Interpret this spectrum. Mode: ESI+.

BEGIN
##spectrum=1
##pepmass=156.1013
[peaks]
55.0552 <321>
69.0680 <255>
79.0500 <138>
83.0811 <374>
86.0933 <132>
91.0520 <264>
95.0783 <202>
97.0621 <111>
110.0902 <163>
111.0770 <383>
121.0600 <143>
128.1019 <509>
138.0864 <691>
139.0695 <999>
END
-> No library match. Formula: undetermined. Fragments with one fitting formula: 55.0552 C4H7+. RT = 20 s

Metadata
Material: lipid standards
Method: reversed-phase LC-MS, positive mode, QTOF
Run type: standard
Study: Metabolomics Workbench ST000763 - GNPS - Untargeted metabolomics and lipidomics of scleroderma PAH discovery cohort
